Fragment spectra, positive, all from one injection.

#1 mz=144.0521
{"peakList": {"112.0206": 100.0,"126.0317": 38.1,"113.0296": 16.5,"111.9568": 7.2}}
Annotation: Tentative composition C3H6N5O2+. Much of the strong signal is not assigned to this ion. Observed at 0.0 min.

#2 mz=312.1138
{"peakList": {"103.0186": 100.0,"250.0915": [30.1, "C10H12N5O3+ loss of C2H6S"],"97.0297": 22.4,"136.0608": [15.0, "C5H6N5+"],"109.0575": 13.8,"121.0609": [11.3, "C3H9N2O3+"],"276.1169": 8.9,"92.0210": 6.2,"105.0658": [6.2, "C3H9N2O2+"],"119.0326": 6.2,"159.0952": [6.2, "C7H15N2S+"],"275.1572": 5.4,"190.0808": 5.1,"293.0347": 4.8,"198.1924": 4.1,"117.0324": 3.6,"137.1667": 3.3,"249.9275": 3.2,"251.9653": 2.7,"98.0261": 2.6,"292.6795": 2.4,"102.9428": 2.3,"301.7047": 2.3,"251.2693": 2.1,"117.9276": 2.0,"297.7093": 1.5,"250.9630": 1.2}}
Annotation: Tentative composition C12H18N5O3S+. Class: 5'-deoxyribonucleosides. (p = 0.75). Observed at 1.9 min.
Possible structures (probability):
5'-(dimethylsulfonio)-5'-deoxyadenosine, C[S+](C)CC1OC(n2cnc3c(N)ncnc32)C(O)C1O as [M]+: 30%
COC1C(O)C(CSC)OC1n1cnc2c(N)ncnc21 as [M+H]+: 5%
other: 65%

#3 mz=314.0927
{"peakList": {"136.0612": [100.0, "C5H6N5+"],"97.0250": 43.2,"119.0331": [12.4, "C4H7O4+"],"314.0920": [11.0, "precursor"],"137.0573": 8.6,"296.0826": 7.5,"98.0275": 2.9,"164.0586": 1.9,"148.0611": 1.7,"278.0682": 1.6,"94.0361": 1.3,"109.0516": 1.2,"297.0840": 1.0}}
Annotation: Likely formula C11H15N5O4S ([M+H]+, ion C11H16N5O4S+). Class: 5'-deoxyribonucleosides. (p = 0.97). Observed at 2.0 min.
Possible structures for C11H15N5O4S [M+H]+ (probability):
5'-Deoxy-5'-(methylsulfinyl)adenosine, C[S+]([O-])CC1OC(n2cnc3c(N)ncnc32)C(O)C1O: 30%
other: 70%

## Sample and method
Source: Bacteria (unidentified marine isolate)
Mass spectrometer: micrOTOF-Q II
This injection: setting: cnidarian-associated; insecticidal activity class: C; method: C18 reverse phase, ESI positive, micrOTOF-Q II; material: bacterial culture extract; medium: A1 liquid medium; extract: ethyl acetate
Data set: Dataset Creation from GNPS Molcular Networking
